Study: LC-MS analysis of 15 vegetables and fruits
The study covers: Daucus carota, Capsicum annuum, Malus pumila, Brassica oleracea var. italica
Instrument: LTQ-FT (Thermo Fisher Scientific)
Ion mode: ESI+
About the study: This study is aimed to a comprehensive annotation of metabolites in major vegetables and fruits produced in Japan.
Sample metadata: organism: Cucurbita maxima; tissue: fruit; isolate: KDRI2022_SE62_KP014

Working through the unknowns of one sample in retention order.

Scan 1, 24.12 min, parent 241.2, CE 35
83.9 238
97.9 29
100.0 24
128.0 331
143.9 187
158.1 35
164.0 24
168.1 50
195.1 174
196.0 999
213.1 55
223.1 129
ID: Tentative composition C12H21N2O3+. This spectrum alone may not be enough to confirm it.

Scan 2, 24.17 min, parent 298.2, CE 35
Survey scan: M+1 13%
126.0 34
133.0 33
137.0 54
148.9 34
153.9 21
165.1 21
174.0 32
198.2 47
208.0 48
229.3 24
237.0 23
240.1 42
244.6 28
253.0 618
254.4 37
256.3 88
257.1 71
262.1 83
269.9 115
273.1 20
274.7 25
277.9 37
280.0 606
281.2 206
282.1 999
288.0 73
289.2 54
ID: Tentative composition C12H28NO7+. This spectrum alone may not be enough to confirm it.

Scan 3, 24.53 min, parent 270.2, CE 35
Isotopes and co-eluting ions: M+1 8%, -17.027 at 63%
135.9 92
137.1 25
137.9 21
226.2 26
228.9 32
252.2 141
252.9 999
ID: Tentative composition C10H24NO7+. This spectrum alone may not be enough to confirm it.

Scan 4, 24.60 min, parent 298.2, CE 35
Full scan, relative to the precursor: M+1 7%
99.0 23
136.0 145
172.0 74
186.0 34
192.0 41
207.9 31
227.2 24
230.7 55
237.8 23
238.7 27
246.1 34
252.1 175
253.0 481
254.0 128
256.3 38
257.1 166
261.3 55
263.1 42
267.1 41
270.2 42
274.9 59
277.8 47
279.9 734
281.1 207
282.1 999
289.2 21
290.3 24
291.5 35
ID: Tentative composition C12H28NO7+. This spectrum alone may not be enough to confirm it.

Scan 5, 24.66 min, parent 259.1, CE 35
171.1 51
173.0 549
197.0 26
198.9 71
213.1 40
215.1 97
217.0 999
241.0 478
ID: Tentative composition C10H15N2O6+. This spectrum alone may not be enough to confirm it.

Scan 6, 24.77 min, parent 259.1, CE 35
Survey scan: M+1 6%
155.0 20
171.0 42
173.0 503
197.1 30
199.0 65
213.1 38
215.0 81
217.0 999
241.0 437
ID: Tentative composition C10H15N2O6+. This spectrum alone may not be enough to confirm it.

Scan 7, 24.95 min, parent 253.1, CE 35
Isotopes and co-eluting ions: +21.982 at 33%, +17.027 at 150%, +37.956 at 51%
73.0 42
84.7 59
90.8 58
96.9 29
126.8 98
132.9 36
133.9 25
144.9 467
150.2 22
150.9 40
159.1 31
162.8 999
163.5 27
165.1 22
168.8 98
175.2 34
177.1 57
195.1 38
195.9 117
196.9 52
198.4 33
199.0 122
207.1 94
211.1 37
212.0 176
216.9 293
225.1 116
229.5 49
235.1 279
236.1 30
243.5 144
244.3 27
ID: Tentative composition C10H21O7+. This spectrum alone may not be enough to confirm it.

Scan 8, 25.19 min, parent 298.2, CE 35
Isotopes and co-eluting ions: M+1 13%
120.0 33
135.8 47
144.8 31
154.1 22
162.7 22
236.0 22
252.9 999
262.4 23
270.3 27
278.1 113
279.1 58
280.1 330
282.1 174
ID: Tentative composition C12H28NO7+. This spectrum alone may not be enough to confirm it.

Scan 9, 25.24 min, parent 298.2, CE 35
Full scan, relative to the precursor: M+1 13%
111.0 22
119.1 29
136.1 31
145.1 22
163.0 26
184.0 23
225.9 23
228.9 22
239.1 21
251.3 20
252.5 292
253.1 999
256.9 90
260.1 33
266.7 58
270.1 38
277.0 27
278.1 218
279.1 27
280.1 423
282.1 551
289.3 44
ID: Tentative composition C12H28NO7+. This spectrum alone may not be enough to confirm it.

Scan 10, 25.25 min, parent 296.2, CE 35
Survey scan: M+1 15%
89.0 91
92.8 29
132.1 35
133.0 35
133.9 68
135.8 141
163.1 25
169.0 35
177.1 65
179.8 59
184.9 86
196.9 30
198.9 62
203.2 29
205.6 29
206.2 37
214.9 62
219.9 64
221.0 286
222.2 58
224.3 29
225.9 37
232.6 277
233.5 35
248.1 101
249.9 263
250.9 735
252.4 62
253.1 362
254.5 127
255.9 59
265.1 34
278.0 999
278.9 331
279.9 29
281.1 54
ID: Tentative composition C12H26NO7+. This spectrum alone may not be enough to confirm it.

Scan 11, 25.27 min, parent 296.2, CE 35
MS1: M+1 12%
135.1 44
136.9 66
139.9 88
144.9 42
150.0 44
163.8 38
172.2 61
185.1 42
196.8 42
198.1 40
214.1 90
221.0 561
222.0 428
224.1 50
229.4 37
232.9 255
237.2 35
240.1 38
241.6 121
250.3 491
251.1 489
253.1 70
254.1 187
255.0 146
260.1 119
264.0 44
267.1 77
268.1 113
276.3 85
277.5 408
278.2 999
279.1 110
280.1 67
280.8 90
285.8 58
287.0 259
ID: Tentative composition C12H26NO7+. This spectrum alone may not be enough to confirm it.

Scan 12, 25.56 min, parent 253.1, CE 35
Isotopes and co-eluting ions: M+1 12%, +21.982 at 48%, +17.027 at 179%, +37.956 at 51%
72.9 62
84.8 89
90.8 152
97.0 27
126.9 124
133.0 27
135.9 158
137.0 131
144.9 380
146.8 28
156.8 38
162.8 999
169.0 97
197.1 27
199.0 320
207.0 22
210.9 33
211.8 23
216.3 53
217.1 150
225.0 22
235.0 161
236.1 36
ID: Tentative composition C10H21O7+. This spectrum alone may not be enough to confirm it.

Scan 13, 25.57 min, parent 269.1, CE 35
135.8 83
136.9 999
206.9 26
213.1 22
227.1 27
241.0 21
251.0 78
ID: Tentative composition C10H13N4O5+. This spectrum alone may not be enough to confirm it.

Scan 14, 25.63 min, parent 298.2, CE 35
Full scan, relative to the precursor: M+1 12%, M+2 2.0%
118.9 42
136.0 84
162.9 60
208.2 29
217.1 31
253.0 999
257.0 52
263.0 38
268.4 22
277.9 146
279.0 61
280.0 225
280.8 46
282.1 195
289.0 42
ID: Tentative composition C12H28NO7+. This spectrum alone may not be enough to confirm it.

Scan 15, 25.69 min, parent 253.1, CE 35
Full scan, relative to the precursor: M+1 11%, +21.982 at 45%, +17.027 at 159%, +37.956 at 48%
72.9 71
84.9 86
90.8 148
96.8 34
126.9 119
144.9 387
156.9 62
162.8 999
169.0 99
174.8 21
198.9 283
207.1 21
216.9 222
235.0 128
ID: Tentative composition C10H21O7+. This spectrum alone may not be enough to confirm it.

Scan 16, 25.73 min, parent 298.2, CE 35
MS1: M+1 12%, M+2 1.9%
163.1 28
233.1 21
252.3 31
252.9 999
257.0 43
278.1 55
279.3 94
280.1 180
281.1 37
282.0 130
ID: Tentative composition C12H28NO7+. This spectrum alone may not be enough to confirm it.
